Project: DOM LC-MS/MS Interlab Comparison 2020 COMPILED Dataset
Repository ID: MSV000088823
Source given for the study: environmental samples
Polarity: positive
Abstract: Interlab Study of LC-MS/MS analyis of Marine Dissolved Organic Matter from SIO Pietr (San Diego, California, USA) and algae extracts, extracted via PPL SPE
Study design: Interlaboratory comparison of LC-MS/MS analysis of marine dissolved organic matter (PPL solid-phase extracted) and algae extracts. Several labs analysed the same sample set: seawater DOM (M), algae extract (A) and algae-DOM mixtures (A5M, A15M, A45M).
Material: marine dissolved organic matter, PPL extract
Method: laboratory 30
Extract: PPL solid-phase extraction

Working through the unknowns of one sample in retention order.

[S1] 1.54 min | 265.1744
strong (>30%): 170.080 [C8H12NO3+ loss of C3H13NO2] 188.091 [C8H14NO4+ loss of C3H11NO]
medium (5-30%): 84.044 [C4H6NO+] 111.043 [C6H7O2+] 122.071 126.054 [C6H8NO2+] 127.058 128.070 [C6H10NO2+] 219.113 220.116 [C9H18NO5+ loss of C2H7N] 247.107
weak (<5%): 81.044 83.049 87.043 110.059 [C6H8NO+] 205.097 221.128 248.089
Result: Likely formula C11H21NO5 ([M+NH4]+, ion C11H25N2O5+). Confidence 0.82.

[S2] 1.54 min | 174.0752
strong (>30%): 100.039 [C4H6NO2+ loss of C3H6O2] 132.065 [C5H10NO3+ loss of C2H2O] 142.049 [C6H8NO3+ loss of CH4O]
medium (5-30%): 72.044 [C3H6NO+] 74.060 [C3H8NO+] 96.044 [C5H6NO+ loss of C2H6O3] 101.059 [C5H9O2+ loss of C2H3NO2] 102.054 [C4H8NO2+ loss of C3H4O2] 114.054 [C5H8NO2+ loss of C2H4O2] 128.070 [C6H10NO2+ loss of CH2O2] 156.065 [C7H10NO3+ loss of H2O] 174.075 [precursor]
weak (<5%): 58.029 [C2H4NO+] 86.060 [C4H8NO+ loss of C3H4O3] 88.075 97.028 98.060 [C5H8NO+ loss of C2H4O3] 115.038
Result: Likely formula C7H11NO4 ([M+H]+, ion C7H12NO4+). Confidence 0.90.

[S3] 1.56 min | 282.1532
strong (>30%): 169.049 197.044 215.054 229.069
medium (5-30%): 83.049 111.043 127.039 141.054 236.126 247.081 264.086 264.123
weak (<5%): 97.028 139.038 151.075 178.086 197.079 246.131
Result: Tentative composition C11H24NO7+. Another ion of the same compound would help confirm this.

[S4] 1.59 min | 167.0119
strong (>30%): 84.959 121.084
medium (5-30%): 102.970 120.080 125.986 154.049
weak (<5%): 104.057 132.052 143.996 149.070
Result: Likely inorganic or metal-containing ion. This scan alone may not settle the call. Confidence 0.78.

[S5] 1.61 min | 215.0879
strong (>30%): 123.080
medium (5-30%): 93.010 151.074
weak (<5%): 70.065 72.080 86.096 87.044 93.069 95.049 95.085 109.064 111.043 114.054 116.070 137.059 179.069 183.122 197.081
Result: Tentative formulas, best first: C8H16NaO5+ (score 0.18, explains 46%).

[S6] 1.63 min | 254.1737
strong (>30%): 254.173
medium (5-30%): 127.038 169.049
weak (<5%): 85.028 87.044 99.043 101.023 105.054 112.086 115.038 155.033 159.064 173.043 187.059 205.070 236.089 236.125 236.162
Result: Tentative composition C14H24NO3+.

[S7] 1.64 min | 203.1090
strong (>30%): 113.059 [C6H9O2+ loss of C4H10S] 141.090 [C8H13O2+ loss of C2H6S] 203.109 [precursor]
medium (5-30%): 57.033 [C3H5O+] 67.054 [C5H7+] 81.070 [C6H9+] 83.049 [C5H7O+] 84.044 85.064 [C5H9O+] 95.049 [C6H7O+] 95.085 [C7H11+] 123.080 [C8H11O+ loss of C2H8OS]
weak (<5%): 71.049 99.044 99.080 111.043 [C6H7O2+ loss of C4H12S] 126.054 141.055
Result: Likely formula C10H19O2S ([M]+, ion C10H19O2S+). Confidence 0.86.

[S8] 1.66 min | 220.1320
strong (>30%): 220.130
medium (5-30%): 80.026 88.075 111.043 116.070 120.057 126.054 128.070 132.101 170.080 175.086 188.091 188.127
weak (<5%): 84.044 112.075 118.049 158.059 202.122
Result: Mass differences fit H2O to 202.122. Low-mass fragments fit 132.101 C6H14NO2+, 128.070 C6H10NO2+, 126.054 C6H8NO2+, 116.070 C5H10NO2+, 112.075 C6H10NO+, 111.043 C6H7O2+, 88.075 C4H10NO+, 84.044 C4H6NO+.
